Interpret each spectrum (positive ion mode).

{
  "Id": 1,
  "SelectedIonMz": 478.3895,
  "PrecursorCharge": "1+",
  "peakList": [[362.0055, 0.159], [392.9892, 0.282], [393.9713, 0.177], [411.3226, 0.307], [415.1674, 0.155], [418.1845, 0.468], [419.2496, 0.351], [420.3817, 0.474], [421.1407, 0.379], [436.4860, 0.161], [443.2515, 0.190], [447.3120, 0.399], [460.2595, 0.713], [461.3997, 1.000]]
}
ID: Best ion formula, uncertain: C29H52NO4+. This scan alone may not settle the call. Some main peaks are unassigned, so the spectrum may be mixed. Retention time: 33.4 min.

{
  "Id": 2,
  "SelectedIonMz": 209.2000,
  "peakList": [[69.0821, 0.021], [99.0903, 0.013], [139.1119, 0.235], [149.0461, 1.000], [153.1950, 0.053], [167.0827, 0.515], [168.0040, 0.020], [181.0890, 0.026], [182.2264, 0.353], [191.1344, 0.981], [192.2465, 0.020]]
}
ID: Not annotated. Retention time: 32.5 min.

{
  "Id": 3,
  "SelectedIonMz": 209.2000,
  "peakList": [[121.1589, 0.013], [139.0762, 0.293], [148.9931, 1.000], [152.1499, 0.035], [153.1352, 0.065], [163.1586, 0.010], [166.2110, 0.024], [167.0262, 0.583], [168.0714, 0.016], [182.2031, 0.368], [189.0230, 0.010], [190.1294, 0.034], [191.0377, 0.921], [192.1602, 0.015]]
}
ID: Reads as siloxane background ion. This scan alone may not settle the call. Retention time: 31.9 min.

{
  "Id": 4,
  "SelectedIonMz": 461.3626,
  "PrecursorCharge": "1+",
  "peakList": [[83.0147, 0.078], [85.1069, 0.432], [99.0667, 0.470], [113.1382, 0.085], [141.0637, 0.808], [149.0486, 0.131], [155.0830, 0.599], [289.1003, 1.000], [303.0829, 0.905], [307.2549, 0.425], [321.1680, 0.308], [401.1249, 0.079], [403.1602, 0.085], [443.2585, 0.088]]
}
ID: Best ion formula, uncertain: C29H49O4+. This ion alone may not settle the call. Some main peaks are unassigned, so the spectrum may be mixed. Retention time: 33.8 min.

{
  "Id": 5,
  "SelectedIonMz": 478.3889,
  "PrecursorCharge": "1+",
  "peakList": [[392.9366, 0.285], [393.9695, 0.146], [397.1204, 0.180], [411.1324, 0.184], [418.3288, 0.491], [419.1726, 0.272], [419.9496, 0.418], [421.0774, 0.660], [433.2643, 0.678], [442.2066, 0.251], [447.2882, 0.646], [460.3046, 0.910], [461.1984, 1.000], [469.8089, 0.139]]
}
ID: Best ion formula, uncertain: C29H52NO4+. This scan alone may not settle the call. Some main peaks are unassigned, so the spectrum may be mixed. Retention time: 32.4 min.

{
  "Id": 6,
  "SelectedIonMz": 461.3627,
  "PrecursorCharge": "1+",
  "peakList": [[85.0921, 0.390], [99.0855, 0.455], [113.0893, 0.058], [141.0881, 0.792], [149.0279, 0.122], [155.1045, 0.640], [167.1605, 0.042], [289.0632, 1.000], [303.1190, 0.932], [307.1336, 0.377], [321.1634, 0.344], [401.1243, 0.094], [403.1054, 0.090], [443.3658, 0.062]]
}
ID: Best ion formula, uncertain: C29H49O4+. This ion alone may not settle the call. Some main peaks are unassigned, so the spectrum may be mixed. Retention time: 34.0 min.

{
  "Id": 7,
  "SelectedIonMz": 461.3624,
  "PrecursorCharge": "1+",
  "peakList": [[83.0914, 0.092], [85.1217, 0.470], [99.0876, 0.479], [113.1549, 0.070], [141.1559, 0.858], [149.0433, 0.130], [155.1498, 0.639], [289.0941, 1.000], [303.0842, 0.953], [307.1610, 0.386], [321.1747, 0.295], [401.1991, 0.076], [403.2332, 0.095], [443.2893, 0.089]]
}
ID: Best ion formula, uncertain: C29H49O4+. This ion alone may not settle the call. Some main peaks are unassigned, so the spectrum may be mixed. Retention time: 32.2 min.

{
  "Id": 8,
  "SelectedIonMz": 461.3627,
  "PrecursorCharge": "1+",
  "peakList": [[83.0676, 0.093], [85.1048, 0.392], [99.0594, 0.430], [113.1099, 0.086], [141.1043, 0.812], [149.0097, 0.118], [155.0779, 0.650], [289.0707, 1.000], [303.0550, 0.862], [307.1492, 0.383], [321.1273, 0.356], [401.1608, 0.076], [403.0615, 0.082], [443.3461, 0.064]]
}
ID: Best ion formula, uncertain: C29H49O4+. This ion alone may not settle the call. Some main peaks are unassigned, so the spectrum may be mixed. Retention time: 33.5 min.

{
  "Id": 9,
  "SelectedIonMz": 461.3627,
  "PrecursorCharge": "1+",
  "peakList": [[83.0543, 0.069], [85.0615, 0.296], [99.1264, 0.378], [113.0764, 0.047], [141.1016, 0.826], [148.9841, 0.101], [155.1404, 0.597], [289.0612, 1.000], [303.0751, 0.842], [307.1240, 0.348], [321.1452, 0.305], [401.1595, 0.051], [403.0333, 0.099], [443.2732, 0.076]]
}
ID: Best ion formula, uncertain: C29H49O4+. This scan alone may not settle the call. Some main peaks are unassigned, so the spectrum may be mixed. Retention time: 32.6 min.

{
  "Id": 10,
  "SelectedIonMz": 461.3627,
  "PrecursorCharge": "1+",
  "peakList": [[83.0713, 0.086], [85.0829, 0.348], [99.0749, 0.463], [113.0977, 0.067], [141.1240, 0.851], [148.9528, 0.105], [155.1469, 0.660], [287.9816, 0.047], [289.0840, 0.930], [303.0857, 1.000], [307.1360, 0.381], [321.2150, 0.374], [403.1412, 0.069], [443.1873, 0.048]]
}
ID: Best ion formula, uncertain: C29H49O4+. This scan alone may not settle the call. Some main peaks are unassigned, so the spectrum may be mixed. Retention time: 33.0 min.

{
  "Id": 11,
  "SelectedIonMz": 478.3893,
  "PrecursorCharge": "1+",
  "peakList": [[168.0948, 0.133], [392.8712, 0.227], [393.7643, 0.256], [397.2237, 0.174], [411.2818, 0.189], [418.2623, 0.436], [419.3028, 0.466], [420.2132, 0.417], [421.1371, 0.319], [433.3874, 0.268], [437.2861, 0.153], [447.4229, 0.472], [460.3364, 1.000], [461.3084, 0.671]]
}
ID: Best ion formula, uncertain: C29H52NO4+. This scan alone may not settle the call. Some main peaks are unassigned, so the spectrum may be mixed. Retention time: 33.2 min.

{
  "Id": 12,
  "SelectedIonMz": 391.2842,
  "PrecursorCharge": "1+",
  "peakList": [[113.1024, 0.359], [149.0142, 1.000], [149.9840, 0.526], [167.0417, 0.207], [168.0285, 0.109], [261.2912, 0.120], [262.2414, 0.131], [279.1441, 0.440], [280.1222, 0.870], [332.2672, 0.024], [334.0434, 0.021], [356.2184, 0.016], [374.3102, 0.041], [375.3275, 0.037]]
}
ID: Best ion formula, uncertain: C24H39O4+. This scan alone may not settle the call. Some main peaks are unassigned, so the spectrum may be mixed. Retention time: 33.5 min.

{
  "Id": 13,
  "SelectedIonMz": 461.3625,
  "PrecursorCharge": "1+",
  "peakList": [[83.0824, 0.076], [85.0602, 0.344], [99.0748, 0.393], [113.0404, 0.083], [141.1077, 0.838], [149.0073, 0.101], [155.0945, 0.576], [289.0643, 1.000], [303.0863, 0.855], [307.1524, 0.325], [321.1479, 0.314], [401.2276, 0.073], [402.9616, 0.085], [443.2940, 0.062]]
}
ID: Best ion formula, uncertain: C29H49O4+. This scan alone may not settle the call. Some main peaks are unassigned, so the spectrum may be mixed. Retention time: 32.4 min.

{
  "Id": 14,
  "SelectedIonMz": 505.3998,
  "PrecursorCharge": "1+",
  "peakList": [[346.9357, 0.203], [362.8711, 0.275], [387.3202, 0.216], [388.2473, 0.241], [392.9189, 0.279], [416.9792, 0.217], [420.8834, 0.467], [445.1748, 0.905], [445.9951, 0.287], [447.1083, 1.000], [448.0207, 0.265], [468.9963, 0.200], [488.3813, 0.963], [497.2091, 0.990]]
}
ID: Best ion formula, uncertain: C30H53N2O4+. This scan alone may not settle the call. Some main peaks are unassigned, so the spectrum may be mixed. Retention time: 31.9 min.

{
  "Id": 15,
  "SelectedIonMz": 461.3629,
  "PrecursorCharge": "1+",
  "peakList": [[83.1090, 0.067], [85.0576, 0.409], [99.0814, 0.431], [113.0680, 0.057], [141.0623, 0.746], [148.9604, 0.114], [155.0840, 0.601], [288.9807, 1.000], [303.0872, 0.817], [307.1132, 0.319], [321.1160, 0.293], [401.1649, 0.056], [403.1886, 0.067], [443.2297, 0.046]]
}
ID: Best ion formula, uncertain: C29H49O4+. This scan alone may not settle the call. Some main peaks are unassigned, so the spectrum may be mixed. Retention time: 32.8 min.

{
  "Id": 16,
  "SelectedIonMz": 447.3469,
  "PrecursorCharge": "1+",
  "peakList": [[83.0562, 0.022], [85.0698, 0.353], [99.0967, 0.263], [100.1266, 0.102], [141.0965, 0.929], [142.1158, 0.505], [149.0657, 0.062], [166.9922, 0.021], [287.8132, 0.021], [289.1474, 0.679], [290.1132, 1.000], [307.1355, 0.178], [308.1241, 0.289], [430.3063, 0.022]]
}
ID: Best ion formula, uncertain: C28H47O4+. This scan alone may not settle the call. Some main peaks are unassigned, so the spectrum may be mixed. Retention time: 32.3 min.

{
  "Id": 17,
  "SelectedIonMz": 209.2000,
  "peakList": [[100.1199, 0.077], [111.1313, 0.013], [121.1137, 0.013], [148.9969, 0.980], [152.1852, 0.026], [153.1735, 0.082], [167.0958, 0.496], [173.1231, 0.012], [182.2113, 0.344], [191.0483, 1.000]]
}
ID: Reads as siloxane background ion. This scan alone may not settle the call. Retention time: 32.3 min.

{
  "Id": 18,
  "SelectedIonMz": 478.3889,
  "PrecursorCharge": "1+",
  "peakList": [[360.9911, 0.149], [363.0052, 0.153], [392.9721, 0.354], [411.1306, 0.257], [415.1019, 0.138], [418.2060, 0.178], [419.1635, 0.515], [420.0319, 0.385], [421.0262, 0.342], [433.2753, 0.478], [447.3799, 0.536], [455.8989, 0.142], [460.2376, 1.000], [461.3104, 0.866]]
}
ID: Best ion formula, uncertain: C29H52NO4+. Some main peaks are unassigned, so the spectrum may be mixed. Retention time: 32.7 min.

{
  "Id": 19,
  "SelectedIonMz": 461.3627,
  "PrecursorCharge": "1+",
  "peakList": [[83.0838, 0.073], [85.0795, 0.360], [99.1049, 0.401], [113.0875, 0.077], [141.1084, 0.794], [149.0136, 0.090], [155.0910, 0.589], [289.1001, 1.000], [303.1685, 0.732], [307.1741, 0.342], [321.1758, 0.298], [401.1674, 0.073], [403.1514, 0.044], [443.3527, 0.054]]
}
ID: Best ion formula, uncertain: C29H49O4+. This ion alone may not settle the call. Some main peaks are unassigned, so the spectrum may be mixed. Retention time: 31.9 min.

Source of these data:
MS platform: LTQ Velos ETD
Study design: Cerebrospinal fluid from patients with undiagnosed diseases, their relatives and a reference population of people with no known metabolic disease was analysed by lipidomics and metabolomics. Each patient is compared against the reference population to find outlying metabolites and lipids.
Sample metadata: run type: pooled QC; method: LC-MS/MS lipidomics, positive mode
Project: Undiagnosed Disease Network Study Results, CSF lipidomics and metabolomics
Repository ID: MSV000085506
